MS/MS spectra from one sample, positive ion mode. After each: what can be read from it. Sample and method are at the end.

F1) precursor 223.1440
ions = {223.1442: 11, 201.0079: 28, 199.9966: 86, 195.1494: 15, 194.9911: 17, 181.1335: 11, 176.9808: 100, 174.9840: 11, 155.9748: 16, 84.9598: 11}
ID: Best ion formula, uncertain: C12H19N2O2+. This scan alone may not settle the call. Much of the strong signal is not assigned to this ion. RT = 2.0 min

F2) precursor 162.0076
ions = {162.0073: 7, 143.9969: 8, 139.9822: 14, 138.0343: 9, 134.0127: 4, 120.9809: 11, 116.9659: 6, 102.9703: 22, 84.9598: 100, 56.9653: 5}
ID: Reads as metal adduct ion. RT = 2.0 min

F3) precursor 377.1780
ions = {377.1789: (100, "C15H30NaO9+ (precursor)"), 354.8910: 9, 336.8722: 5, 290.8971: 7, 227.2005: 69, 225.8712: 4, 169.9678: 4, 123.1168: (6, "C9H15+"), 116.1071: 7, 102.0915: 29}
ID: Best ion formula, uncertain: C15H30NaO9+. This ion alone may not settle the call. RT = 2.0 min

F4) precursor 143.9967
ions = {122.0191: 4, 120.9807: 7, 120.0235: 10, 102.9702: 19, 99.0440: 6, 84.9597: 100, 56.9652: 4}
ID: Reads as inorganic or metal-containing ion. RT = 2.2 min

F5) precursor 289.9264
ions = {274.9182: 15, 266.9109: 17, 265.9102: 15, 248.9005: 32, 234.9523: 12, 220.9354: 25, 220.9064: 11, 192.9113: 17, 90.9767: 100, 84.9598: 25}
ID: Reads as inorganic or metal-containing ion. RT = 2.0 min

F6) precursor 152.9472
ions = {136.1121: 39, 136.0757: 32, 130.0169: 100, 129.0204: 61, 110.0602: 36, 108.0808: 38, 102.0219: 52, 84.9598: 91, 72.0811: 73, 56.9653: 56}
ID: Not annotated. RT = 2.0 min

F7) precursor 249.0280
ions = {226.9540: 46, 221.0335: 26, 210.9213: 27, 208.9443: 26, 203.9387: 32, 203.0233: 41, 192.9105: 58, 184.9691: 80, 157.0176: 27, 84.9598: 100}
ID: Reads as inorganic or metal-containing ion. RT = 2.0 min

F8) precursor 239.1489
ions = {239.1483: (6, "C10H23O6+ (precursor)"), 234.9621: 12, 216.9506: 10, 198.0010: 3, 195.1229: (6, "C8H19O5+"), 184.9692: 5, 133.0860: (38, "C6H13O3+ from *CCOCCOCCO"), 107.0704: 4, 89.0598: (100, "C4H9O2+ from *CCOCCO"), 84.9598: 17}
ID: Likely pentaethylene glycol, OCCOCCOCCOCCOCCO (C10H22O6, [M+H]+). RT = 2.0 min.
Candidates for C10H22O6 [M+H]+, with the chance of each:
pentaethylene glycol, OCCOCCOCCOCCOCCO, p=87%
other, p=13%

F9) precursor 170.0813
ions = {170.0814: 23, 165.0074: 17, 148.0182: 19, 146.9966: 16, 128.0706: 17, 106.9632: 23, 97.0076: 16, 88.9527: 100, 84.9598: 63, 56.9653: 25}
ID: Composition C8H12NO3+; not identified further. This scan alone may not settle the call. Much of the strong signal is not assigned to this ion. RT = 2.0 min

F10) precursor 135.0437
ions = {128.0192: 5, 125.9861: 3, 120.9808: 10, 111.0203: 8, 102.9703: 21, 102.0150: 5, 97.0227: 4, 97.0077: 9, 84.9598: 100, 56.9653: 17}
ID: Likely calcium adduct ion: CaC2H11N2O2+. RT = 1.9 min

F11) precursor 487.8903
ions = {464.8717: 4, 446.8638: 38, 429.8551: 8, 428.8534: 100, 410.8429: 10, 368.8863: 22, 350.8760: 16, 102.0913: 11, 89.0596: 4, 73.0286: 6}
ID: Reads as inorganic or metal-containing ion. RT = 2.1 min

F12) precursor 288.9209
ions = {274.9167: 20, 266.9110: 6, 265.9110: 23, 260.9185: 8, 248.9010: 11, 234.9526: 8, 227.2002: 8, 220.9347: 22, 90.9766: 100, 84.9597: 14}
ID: Reads as inorganic or metal-containing ion. RT = 2.0 min

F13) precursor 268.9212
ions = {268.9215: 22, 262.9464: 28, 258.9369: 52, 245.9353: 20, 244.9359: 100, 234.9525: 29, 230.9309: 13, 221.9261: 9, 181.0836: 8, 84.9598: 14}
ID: Reads as inorganic or metal-containing ion. RT = 2.1 min

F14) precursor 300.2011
ions = {283.1744: (34, "C12H27O7+"), 276.9561: 19, 248.9397: 40, 230.9301: 15, 222.9439: 14, 204.9333: 34, 177.1119: 19, 176.9387: 10, 133.0859: (62, "C6H13O3+ from *CCOCCOCCO"), 89.0598: (100, "C4H9O2+ from *CCOCCO")}
ID: Likely Hexaethylene glycol, OCCOCCOCCOCCOCCOCCO (C12H26O7, [M+NH4]+). RT = 1.9 min.
Candidates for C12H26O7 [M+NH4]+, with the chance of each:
Hexaethylene glycol, OCCOCCOCCOCCOCCOCCO, p=83%
other, p=17%

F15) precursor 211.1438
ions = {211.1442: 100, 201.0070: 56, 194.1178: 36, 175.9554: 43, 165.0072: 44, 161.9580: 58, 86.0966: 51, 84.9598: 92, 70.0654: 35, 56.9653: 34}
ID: Composition C11H19N2O2+; not identified further. Much of the strong signal is not assigned to this ion. RT = 2.1 min

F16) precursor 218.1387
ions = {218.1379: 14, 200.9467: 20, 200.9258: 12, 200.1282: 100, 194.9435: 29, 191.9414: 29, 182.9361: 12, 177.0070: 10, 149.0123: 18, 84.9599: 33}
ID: Best ion formula, uncertain: C10H20NO4+. RT = 2.0 min

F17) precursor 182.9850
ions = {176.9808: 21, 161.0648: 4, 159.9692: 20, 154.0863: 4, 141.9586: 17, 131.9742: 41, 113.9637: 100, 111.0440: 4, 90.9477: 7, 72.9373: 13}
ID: Reads as inorganic or metal-containing ion. RT = 2.1 min

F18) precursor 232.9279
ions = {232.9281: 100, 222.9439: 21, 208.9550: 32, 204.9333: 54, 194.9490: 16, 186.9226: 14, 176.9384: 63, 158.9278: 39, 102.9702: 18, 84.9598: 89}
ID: Reads as inorganic or metal-containing ion. RT = 2.2 min

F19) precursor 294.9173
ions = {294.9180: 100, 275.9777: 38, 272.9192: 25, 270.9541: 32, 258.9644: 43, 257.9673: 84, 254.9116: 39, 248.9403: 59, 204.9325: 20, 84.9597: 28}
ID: Reads as inorganic or metal-containing ion. RT = 1.9 min

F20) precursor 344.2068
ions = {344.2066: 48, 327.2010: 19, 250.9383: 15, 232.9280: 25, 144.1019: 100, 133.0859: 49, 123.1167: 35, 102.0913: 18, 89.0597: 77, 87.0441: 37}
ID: Tentative formulas, best first: C17H30NO6+ (score 0.51, explains 66%). Under C17H30NO6+: assigned ions: 133.0859 C6H13O3+, 123.1167 C9H15+, 89.0597 C4H9O2+, 87.0441 C4H7O2+. RT = 1.9 min

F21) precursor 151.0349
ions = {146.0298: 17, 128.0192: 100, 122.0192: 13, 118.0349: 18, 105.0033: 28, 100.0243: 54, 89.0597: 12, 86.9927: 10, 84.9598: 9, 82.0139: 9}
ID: Likely magnesium adduct ion: MgC5H7N2O2+. This scan alone may not settle the call. RT = 1.9 min

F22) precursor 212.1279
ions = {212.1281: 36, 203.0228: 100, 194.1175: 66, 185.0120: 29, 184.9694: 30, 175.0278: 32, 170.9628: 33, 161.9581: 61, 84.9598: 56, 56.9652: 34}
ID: C11H18NO3+; most likely C11H17NO3 as [M+H]+. No structure assigned. Much of the strong signal is not assigned to this ion. RT = 2.1 min

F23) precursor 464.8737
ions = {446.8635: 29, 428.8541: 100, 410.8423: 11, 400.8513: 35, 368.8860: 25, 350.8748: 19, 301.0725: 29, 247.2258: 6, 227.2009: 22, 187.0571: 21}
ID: Reads as inorganic or metal-containing ion. RT = 2.2 min

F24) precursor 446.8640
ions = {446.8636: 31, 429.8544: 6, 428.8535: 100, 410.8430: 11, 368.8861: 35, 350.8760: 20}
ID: Reads as inorganic or metal-containing ion. RT = 1.9 min

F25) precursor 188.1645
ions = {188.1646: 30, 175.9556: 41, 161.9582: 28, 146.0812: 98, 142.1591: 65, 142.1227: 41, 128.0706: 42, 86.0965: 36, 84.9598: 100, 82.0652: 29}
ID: C10H22NO2+; most likely C10H21NO2 as [M+H]+. No structure assigned. Much of the strong signal is not assigned to this ion. RT = 2.0 min

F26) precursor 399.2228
ions = {380.8667: 10, 341.8726: 16, 332.8643: 7, 133.0861: (37, "C6H13O3+"), 129.0547: (9, "C6H9O3+"), 101.0597: (8, "C5H9O2+"), 89.0598: (92, "C4H9O2+"), 73.0287: (100, "C3H5O2+"), 71.0857: (9, "C5H11+"), 57.0704: (9, "C4H9+")}
ID: Best ion formula, uncertain: C17H35O10+. RT = 2.0 min.
Candidates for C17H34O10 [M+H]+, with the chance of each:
O=C(O)CCOCCOCCOCCOCCOCCOCCOCCO, p=36%
other, p=64%

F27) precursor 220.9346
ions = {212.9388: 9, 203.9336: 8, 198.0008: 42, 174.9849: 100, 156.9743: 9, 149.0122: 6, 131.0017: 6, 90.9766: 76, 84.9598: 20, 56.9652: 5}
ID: Reads as inorganic or metal-containing ion. RT = 1.9 min

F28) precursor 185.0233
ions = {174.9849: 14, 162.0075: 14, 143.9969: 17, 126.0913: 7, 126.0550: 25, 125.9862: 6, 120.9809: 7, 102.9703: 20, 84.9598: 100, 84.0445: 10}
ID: Likely calcium adduct ion: CaC5H9N2O3+. RT = 2.1 min

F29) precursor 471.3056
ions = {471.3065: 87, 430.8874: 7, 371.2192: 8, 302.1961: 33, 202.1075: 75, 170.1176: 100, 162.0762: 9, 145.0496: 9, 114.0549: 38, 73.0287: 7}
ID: Small ions: 170.1176 C9H16NO2+, 114.0549 C5H8NO2+, 73.0287 C3H5O2+. Tentative formulas, best first: C24H43N2O7+ (score 0.33, explains 71%). RT = 2.1 min

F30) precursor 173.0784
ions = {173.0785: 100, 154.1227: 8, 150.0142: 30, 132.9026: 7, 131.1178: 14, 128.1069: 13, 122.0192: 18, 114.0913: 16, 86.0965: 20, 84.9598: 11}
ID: Unknown. RT = 2.2 min

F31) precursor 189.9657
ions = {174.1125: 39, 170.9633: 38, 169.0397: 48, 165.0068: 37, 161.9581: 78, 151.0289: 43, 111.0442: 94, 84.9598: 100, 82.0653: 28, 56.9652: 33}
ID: Reads as inorganic or metal-containing ion. This scan alone may not settle the call. RT = 1.9 min

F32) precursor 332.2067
ions = {332.2063: (80, "C16H30NO6+ (precursor)"), 227.2008: (7, "C14H27O2+"), 216.1231: (11, "C10H18NO4+"), 149.0597: (31, "C9H9O2+"), 140.1436: 17, 135.0030: 35, 123.1169: (23, "C9H15+"), 84.0807: 8, 81.0700: (8, "C6H9+"), 58.0656: 100}
ID: Best ion formula, uncertain: C16H30NO6+. This spectrum alone may not be enough to confirm it. RT = 2.0 min

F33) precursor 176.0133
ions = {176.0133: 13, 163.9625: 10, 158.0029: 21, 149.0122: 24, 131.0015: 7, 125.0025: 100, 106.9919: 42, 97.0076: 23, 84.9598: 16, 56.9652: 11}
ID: Likely calcium adduct ion: CaC6H6N3O+. RT = 1.9 min

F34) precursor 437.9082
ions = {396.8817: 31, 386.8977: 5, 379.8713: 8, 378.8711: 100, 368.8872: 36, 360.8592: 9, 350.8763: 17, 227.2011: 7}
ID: Reads as inorganic or metal-containing ion. RT = 2.2 min

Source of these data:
Instrument: Q Exactive
Study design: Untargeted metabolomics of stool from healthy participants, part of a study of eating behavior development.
Run type: blank
Method: C18 RP-UHPLC, Q Exactive, positive mode
Study: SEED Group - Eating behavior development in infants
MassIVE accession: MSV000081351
